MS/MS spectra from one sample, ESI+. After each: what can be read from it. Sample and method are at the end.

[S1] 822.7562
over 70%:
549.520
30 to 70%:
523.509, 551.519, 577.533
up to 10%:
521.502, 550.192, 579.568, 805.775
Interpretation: Likely formula C51H96O6 ([M+NH4]+, ion C51H100NO6+). Likely class: Glycerolipids. Confidence 0.86. tR 68.4 min.
Peak formulas, by exact mass: 523.509: C34H67O3+; 549.520: C36H69O3+; 579.568: C38H75O3+

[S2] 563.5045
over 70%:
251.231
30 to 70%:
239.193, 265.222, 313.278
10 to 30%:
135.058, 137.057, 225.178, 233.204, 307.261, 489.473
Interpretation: Ion formula probably C36H67O4+. This scan alone may not settle the call. tR 68.4 min.

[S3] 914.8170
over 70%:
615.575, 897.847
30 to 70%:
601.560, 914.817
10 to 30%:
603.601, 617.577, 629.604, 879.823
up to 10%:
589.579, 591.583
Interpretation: Ion formula probably C58H108NO6+. This scan alone may not settle the call. tR 68.4 min.

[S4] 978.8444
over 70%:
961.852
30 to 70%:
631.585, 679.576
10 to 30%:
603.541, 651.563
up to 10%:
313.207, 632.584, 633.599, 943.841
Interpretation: Ion formula probably C63H112NO6+. tR 68.5 min.

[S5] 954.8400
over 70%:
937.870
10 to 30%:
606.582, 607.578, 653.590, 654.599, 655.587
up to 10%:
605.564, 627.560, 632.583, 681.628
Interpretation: Ion formula probably C61H112NO6+. This scan alone may not settle the call. Some main peaks are unassigned, so the spectrum may be mixed. tR 68.5 min.

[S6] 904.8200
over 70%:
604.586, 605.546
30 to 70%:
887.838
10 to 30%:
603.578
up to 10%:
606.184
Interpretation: Ion formula C57H108NO6+; adduct and structure open. What was isolated is the M+2 isotope of that ion. tR 68.6 min.

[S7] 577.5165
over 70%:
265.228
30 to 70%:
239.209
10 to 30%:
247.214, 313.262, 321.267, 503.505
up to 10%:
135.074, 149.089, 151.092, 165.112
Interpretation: Ion formula C37H69O4+; adduct and structure open. This scan alone may not settle the call. Some main peaks are unassigned, so the spectrum may be mixed. tR 68.6 min.

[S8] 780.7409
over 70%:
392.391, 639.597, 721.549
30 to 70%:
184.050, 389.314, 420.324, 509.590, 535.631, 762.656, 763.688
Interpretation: Ion formula probably C49H98NO5+. tR 68.7 min.

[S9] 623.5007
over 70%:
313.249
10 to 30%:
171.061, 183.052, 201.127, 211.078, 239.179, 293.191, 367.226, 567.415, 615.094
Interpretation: Ion formula C41H67O4+; adduct and structure open. This scan alone may not settle the call. Some main peaks are unassigned, so the spectrum may be mixed. tR 68.7 min.

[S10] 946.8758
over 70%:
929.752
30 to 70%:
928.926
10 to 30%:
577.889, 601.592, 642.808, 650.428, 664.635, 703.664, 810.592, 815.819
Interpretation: Ion formula probably C60H116NO6+. tR 68.9 min.

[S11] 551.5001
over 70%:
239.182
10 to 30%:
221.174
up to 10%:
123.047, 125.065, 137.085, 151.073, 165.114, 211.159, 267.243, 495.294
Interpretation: Ion formula C35H67O4+; adduct and structure open. This scan alone may not settle the call. tR 69.0 min.

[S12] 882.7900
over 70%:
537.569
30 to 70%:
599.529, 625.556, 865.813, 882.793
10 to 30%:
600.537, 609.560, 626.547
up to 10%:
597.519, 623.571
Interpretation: Ion formula probably C57H104NO5+. This scan alone may not settle the call. tR 69.2 min.

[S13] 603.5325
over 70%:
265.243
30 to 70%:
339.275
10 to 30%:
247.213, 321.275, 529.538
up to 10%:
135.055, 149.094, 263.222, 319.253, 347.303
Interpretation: Ion formula probably C39H71O4+. Some main peaks are unassigned, so the spectrum may be mixed. tR 69.2 min.

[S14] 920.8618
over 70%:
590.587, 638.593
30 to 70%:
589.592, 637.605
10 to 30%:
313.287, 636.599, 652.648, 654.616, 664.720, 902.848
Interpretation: Ion formula C58H114NO6+; adduct and structure open. tR 69.2 min.

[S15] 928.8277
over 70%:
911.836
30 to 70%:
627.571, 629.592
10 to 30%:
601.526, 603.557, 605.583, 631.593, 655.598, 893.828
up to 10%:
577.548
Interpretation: Ion formula probably C59H110NO6+. Confidence 0.74. tR 69.2 min.
Peak formulas, by exact mass: 605.583: C40H77O3+; 627.571: C42H75O3+; 655.598: C44H79O3+

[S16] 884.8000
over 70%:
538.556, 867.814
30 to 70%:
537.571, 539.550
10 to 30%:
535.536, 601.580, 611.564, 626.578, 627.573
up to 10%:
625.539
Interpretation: Ion formula probably C57H106NO5+. Another ion of the same compound would help confirm this. tR 69.2 min.

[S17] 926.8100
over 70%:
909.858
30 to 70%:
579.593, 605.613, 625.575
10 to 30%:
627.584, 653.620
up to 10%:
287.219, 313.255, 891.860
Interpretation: Ion formula C59H108NO6+; adduct and structure open. This scan alone may not settle the call. tR 69.3 min.

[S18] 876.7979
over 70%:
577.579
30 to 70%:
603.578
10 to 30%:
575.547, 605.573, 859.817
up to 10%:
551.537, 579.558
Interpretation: Ion formula probably C55H106NO6+. This scan alone may not settle the call. Confidence 0.80. tR 69.3 min.

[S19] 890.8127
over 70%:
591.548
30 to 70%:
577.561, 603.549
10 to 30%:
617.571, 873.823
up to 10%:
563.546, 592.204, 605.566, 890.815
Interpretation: Ion formula probably C56H108NO6+. tR 69.3 min.

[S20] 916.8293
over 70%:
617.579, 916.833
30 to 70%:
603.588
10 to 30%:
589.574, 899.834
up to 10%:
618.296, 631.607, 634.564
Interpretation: Ion formula probably C58H110NO6+. This scan alone may not settle the call. tR 69.3 min.

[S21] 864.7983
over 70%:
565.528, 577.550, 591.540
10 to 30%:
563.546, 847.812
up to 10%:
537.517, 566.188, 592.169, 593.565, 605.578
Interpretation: Ion formula probably C54H106NO6+. This scan alone may not settle the call. tR 69.4 min.

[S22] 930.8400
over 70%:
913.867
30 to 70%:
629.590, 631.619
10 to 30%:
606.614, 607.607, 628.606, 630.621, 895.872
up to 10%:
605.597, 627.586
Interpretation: Ion formula probably C59H110NO6+. What was isolated is the M+2 isotope of that ion. tR 69.4 min.

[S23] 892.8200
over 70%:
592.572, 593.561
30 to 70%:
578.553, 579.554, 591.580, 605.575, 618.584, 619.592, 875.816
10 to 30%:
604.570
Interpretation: Ion formula C56H108NO6+; adduct and structure open. What was isolated is the M+2 isotope of that ion. tR 69.5 min.

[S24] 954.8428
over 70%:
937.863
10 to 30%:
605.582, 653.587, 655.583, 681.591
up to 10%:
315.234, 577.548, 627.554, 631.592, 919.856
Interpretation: Ion formula probably C61H112NO6+. This scan alone may not settle the call. Some main peaks are unassigned, so the spectrum may be mixed. tR 69.5 min.

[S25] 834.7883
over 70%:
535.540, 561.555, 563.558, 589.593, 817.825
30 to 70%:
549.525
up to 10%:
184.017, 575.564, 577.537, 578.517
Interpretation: Ion formula probably C53H104NO5+. This scan alone may not settle the call. tR 69.6 min.

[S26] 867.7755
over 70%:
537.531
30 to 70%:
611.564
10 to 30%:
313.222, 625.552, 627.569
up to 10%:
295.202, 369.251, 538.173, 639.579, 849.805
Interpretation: Ion formula probably C57H103O5+. This scan alone may not settle the call. Some main peaks are unassigned, so the spectrum may be mixed. tR 69.6 min.

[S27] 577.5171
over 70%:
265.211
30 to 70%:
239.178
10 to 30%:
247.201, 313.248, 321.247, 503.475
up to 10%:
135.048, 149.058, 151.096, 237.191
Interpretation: Ion formula probably C37H69O4+. This scan alone may not settle the call. tR 69.7 min.

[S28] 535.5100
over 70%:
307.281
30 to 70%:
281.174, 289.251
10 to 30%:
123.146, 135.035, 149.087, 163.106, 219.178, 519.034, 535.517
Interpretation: Unassigned. tR 69.8 min.

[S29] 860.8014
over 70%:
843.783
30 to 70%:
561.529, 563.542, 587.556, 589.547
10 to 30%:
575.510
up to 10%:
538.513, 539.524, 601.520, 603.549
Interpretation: Ion formula probably C55H106NO5+. This scan alone may not settle the call. tR 69.8 min.

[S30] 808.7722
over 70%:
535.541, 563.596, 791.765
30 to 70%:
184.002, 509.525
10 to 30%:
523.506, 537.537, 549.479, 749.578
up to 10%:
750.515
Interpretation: Ion formula probably C51H102NO5+. Confidence 0.79. tR 69.8 min.
Peak formulas, by exact mass: 509.525: C34H69O2+; 523.506: C34H67O3+; 535.541: C36H71O2+

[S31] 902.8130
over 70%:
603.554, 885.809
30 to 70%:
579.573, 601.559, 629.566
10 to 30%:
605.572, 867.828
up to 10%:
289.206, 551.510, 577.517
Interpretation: Ion formula probably C57H108NO6+. Confidence 0.84. tR 69.9 min.
Peak formulas, by exact mass: 577.517: C37H69O4+; 579.573: C41H73N+•; 603.554: C36H75O6+; 885.809: C57H107NO5+•

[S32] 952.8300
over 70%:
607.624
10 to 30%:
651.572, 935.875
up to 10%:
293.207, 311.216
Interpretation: Ion formula C61H110NO6+; adduct and structure open. Likely class: Glycerolipids. This scan alone may not settle the call. Confidence 0.97. tR 69.9 min.
Peak formulas, by exact mass: 651.572: C44H75O3+

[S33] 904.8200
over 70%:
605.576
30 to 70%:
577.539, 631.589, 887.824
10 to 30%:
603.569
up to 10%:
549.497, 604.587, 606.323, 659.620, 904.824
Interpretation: Ion formula probably C57H108NO6+. Likely class: Glycerolipids. What was isolated is the M+2 isotope of that ion. Confidence 0.89. tR 69.9 min.

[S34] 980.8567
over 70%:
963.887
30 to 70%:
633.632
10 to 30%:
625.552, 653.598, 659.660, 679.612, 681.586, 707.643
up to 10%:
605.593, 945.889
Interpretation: Ion formula probably C63H114NO6+. tR 69.9 min.

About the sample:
Species: Homo sapiens
MS platform: LTQ Orbitrap Velos
Study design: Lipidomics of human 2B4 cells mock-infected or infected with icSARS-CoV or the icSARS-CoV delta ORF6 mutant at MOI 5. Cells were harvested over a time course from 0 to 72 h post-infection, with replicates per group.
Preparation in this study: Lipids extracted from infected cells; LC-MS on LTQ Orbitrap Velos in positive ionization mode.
Treatment: icSARS-CoV infection
Time: 60 h post-infection
Strain: 2B4
Method: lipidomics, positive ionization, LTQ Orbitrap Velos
Material: cells
Dose: MOI 5
Dataset: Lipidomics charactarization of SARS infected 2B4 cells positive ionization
Tags: proteomics
